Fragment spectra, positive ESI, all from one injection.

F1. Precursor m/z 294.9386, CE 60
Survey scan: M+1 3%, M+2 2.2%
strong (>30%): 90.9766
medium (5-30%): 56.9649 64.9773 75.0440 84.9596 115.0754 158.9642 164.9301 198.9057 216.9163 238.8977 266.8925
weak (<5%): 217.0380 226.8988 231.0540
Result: Likely inorganic or metal-containing ion. (p = 0.80). RT = 704 s

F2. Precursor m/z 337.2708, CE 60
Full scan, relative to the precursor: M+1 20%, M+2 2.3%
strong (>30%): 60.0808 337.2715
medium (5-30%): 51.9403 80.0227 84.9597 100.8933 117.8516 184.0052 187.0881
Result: By mass alone: 60.0808 C3H10N+. RT = 704 s

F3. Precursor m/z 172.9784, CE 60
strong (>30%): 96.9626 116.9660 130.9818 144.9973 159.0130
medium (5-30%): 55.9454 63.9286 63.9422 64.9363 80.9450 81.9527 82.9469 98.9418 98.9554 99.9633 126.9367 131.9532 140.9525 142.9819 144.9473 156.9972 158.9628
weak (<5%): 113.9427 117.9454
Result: Likely inorganic or metal-containing ion. (p = 0.80) The spectrum may be mixed. RT = 705 s

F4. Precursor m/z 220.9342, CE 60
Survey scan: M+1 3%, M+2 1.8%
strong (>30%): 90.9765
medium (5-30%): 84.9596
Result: Likely inorganic or metal-containing ion. (p = 0.80). RT = 705 s

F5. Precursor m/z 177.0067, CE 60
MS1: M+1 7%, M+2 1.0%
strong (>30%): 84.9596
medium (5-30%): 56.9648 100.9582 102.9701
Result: Likely inorganic or metal-containing ion. (p = 0.80). RT = 705 s

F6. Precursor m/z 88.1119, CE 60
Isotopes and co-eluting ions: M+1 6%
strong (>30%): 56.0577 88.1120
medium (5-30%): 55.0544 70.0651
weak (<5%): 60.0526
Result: Tentative composition C5H14N+. RT = 705 s

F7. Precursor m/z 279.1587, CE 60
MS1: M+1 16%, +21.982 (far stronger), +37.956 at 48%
strong (>30%): 149.0233 [C8H5O3+]
medium (5-30%): 56.9649 65.0385 [C5H5+] 84.9596 121.0283 [C7H5O2+] 121.0394 130.9328 158.9277 176.9383 232.9283
weak (<5%): 164.9299 250.9384
Result: [M+H]+ of C16H22O4; a weak lead is Dibutyl phthalate, CCCCOC(=O)c1ccccc1C(=O)OCCCC or something close to it. (p = 0.67). RT = 705 s.
Structure candidates for C16H22O4 [M+H]+, most likely first: Dibutyl phthalate, CCCCOC(=O)c1ccccc1C(=O)OCCCC: 0.67; Diisobutyl phthalate, CC(C)COC(=O)c1ccccc1C(=O)OCC(C)C: 0.06; not listed: 0.27

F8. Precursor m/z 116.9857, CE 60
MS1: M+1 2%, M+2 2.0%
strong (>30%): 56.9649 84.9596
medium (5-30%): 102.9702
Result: Likely inorganic or metal-containing ion. (p = 0.80). RT = 706 s

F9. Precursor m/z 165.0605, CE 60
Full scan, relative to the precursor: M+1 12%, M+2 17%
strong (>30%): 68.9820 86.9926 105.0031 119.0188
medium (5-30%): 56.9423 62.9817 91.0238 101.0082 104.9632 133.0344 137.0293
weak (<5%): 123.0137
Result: Likely magnesium adduct ion: MgC4H13O5+. (p = 0.82). RT = 706 s

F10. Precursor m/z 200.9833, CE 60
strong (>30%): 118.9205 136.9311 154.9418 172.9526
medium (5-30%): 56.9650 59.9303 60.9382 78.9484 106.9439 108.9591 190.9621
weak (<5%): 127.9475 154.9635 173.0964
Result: Likely inorganic or metal-containing ion. (p = 0.80) The spectrum may be mixed. RT = 706 s

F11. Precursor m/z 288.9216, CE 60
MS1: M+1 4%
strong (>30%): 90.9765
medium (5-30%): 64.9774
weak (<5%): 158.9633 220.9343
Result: Likely inorganic or metal-containing ion. (p = 0.80). RT = 706 s

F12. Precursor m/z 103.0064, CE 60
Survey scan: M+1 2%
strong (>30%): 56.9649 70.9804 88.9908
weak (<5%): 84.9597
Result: Likely calcium adduct ion: CaC2H7O2+. (p = 0.87). RT = 706 s

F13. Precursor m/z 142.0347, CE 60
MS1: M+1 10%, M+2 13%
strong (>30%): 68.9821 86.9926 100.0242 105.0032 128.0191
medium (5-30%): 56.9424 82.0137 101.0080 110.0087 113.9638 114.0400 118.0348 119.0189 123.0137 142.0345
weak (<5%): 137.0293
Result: Losses from the precursor: C2H2O to 100.0242, C2H4O2 to 82.0137. RT = 707 s

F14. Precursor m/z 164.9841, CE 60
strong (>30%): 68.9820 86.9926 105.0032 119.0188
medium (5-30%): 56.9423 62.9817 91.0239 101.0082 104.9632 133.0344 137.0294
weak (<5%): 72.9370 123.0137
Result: Likely inorganic or metal-containing ion. (p = 0.80) The spectrum may be mixed. RT = 707 s

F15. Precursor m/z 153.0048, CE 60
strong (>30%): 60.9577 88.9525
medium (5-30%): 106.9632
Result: Likely inorganic or metal-containing ion. (p = 0.80) The spectrum may be mixed. RT = 707 s

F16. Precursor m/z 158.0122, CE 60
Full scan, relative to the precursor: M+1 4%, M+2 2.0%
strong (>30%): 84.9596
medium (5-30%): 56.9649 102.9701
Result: Likely inorganic or metal-containing ion. (p = 0.80). RT = 707 s

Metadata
Sample origin: Quercus ilex
MS platform: Thermo Q Exactive Orbitrap
Material: leaf
Treatment: control (watered, not inoculated)
Method: positive mode
Time: day 12
Sample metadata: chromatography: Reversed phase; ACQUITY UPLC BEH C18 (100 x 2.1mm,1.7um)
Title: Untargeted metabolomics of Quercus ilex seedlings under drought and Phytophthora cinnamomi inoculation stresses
